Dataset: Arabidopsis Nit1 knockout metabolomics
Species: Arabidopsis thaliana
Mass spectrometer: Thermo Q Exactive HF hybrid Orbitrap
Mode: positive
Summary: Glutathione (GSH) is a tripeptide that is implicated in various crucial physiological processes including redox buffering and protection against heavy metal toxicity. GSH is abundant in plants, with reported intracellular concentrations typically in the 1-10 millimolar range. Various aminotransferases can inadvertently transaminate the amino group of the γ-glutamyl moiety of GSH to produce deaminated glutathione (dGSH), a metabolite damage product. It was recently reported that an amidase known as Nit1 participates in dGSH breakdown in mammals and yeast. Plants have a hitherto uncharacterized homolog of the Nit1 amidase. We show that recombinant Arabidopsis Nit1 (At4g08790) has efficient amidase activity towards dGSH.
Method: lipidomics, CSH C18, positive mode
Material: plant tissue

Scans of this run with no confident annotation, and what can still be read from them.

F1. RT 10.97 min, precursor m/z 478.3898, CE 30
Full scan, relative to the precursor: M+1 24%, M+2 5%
    88.112/1000 (C5H14N+)
    219.133/20
Composition C29H52NO4+; not identified further. This scan alone may not settle the call.

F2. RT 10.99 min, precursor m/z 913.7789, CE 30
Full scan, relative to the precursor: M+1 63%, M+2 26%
    81.070/68 (C6H9+)
    95.086/26
    109.101/8
    301.182/9
    301.214/732 (C18H30NaO2+)
    635.553/215
    913.778/1000 (C63H102NaO2+ (precursor))
Ion formula probably C63H102NaO2+. This ion alone may not settle the call.

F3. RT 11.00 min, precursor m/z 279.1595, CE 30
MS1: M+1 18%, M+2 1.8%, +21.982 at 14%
    149.024/1000 (C8H5O3+ (loss of C8H18O))
    205.086/20
[M+H]+ of C16H22O4; a weak lead is Dibutyl phthalate, CCCCOC(=O)c1ccccc1C(=O)OCCCC or something close to it.
Chance of each structure for C16H22O4 [M+H]+: Dibutyl phthalate, CCCCOC(=O)c1ccccc1C(=O)OCCCC 47%; Diisobutyl phthalate, CC(C)COC(=O)c1ccccc1C(=O)OCC(C)C 6%; Octyl hydrogen phthalate, CCCCCCCCOC(=O)c1ccccc1C(=O)O 5%; not listed 42%

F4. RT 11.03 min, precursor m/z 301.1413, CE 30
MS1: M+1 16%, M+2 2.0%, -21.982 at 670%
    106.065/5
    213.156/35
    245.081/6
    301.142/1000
Ion formula probably C16H22NaO4+. This scan alone may not settle the call.

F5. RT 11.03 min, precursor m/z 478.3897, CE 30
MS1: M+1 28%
    80.948/18
    88.112/1000 (C5H14N+)
    219.127/11
Composition C29H52NO4+; not identified further. Likely class: Steroids and steroid derivatives.

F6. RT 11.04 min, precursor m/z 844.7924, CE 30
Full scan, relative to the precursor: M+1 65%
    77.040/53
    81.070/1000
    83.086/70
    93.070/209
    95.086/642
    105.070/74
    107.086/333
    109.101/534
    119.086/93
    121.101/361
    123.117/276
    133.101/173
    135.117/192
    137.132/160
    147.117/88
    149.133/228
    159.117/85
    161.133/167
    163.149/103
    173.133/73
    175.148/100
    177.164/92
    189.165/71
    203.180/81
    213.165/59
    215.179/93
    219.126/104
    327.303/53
By mass alone: 173.133 C13H17+, 163.149 C12H19+, 161.133 C12H17+, 159.117 C12H15+, 149.133 C11H17+, 147.117 C11H15+, 137.132 C10H17+, 133.101 C10H13+, 119.086 C9H11+, 109.101 C8H13+, 107.086 C8H11+, 105.070 C8H9+, 95.086 C7H11+, 93.070 C7H9+, 83.086 C6H11+, 81.070 C6H9+.

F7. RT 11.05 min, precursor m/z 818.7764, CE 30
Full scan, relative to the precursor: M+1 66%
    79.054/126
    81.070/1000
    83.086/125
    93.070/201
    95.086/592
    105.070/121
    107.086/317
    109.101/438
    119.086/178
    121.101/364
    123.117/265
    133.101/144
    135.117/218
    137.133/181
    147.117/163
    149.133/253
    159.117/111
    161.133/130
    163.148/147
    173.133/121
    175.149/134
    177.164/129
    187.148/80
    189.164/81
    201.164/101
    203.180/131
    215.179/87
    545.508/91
By mass alone: 173.133 C13H17+, 163.148 C12H19+, 161.133 C12H17+, 159.117 C12H15+, 149.133 C11H17+, 147.117 C11H15+, 137.133 C10H17+, 133.101 C10H13+, 119.086 C9H11+, 109.101 C8H13+, 107.086 C8H11+, 105.070 C8H9+, 95.086 C7H11+, 93.070 C7H9+, 83.086 C6H11+, 81.070 C6H9+, 79.054 C6H7+.

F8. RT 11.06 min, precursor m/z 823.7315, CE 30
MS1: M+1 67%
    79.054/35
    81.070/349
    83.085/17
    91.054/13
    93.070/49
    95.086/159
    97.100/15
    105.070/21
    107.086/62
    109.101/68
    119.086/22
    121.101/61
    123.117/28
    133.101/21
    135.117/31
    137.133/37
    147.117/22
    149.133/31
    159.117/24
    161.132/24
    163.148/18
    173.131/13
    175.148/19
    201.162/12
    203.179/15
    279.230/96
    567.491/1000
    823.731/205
By mass alone: 109.101 C8H13+, 107.086 C8H11+, 95.086 C7H11+, 81.070 C6H9+.

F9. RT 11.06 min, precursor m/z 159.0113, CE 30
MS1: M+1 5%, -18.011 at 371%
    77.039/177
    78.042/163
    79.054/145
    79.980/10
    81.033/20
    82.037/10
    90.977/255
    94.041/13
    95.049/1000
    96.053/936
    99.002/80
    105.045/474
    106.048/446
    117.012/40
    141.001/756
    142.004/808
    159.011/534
[M+H]+ of C6H6O3S: Benzenesulfonic acid, O=S(=O)(O)c1ccccc1. Some main peaks are unassigned, so the spectrum may be mixed.

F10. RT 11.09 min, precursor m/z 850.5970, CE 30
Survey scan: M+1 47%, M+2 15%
    86.097/79 (C5H12N+)
    125.000/46 (C2H6O4P+)
    184.074/1000 (C5H15NO4P+)
    850.597/98 (C48H85NO9P+ (precursor))
Likely formula C48H84NO9P ([M+H]+, ion C48H85NO9P+).

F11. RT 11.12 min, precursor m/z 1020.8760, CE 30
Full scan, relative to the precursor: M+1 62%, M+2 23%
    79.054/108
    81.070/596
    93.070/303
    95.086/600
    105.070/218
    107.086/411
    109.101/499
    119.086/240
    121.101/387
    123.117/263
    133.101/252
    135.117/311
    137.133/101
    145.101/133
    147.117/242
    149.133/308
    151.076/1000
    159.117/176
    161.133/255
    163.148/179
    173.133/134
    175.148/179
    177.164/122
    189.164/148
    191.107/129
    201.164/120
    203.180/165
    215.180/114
By mass alone: 173.133 C13H17+, 163.148 C12H19+, 161.133 C12H17+, 159.117 C12H15+, 151.076 C9H11O2+, 149.133 C11H17+, 147.117 C11H15+, 145.101 C11H13+, 137.133 C10H17+, 133.101 C10H13+, 119.086 C9H11+, 109.101 C8H13+, 107.086 C8H11+, 105.070 C8H9+, 95.086 C7H11+, 93.070 C7H9+, 81.070 C6H9+, 79.054 C6H7+.

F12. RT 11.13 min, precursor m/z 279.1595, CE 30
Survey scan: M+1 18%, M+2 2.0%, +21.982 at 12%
    149.024/1000 (C8H5O3+ (loss of C8H18O))
    205.086/21
[M+H]+ of C16H22O4; a weak lead is Dibutyl phthalate, CCCCOC(=O)c1ccccc1C(=O)OCCCC or something close to it. Likely class: Benzene and substituted derivatives.
Chance of each structure for C16H22O4 [M+H]+: Dibutyl phthalate, CCCCOC(=O)c1ccccc1C(=O)OCCCC 48%; Diisobutyl phthalate, CC(C)COC(=O)c1ccccc1C(=O)OCC(C)C 7%; Octyl hydrogen phthalate, CCCCCCCCOC(=O)c1ccccc1C(=O)O 6%; not listed 39%

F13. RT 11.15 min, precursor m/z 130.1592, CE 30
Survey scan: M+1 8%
    74.096/112 (C4H12N+ (loss of C4H8))
    88.112/537 (C5H14N+ (loss of C3H6))
    130.159/1000 (C8H20N+ (precursor))
Composition C8H20N+; not identified further.

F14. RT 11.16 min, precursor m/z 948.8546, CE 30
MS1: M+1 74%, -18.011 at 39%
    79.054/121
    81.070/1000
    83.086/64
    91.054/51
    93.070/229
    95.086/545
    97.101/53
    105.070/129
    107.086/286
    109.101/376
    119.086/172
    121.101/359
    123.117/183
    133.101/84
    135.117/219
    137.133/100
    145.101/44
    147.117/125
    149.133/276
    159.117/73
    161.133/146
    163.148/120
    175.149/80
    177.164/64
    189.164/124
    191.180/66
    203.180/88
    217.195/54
By mass alone: 163.148 C12H19+, 161.133 C12H17+, 159.117 C12H15+, 149.133 C11H17+, 147.117 C11H15+, 137.133 C10H17+, 133.101 C10H13+, 119.086 C9H11+, 109.101 C8H13+, 107.086 C8H11+, 105.070 C8H9+, 97.101 C7H13+, 95.086 C7H11+, 93.070 C7H9+, 91.054 C7H7+, 83.086 C6H11+, 81.070 C6H9+, 79.054 C6H7+.

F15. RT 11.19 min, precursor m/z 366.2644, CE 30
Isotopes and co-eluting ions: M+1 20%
    88.076/17
    88.112/1000 (C5H14N+)
    304.203/19
Ion formula probably C21H36NO4+.
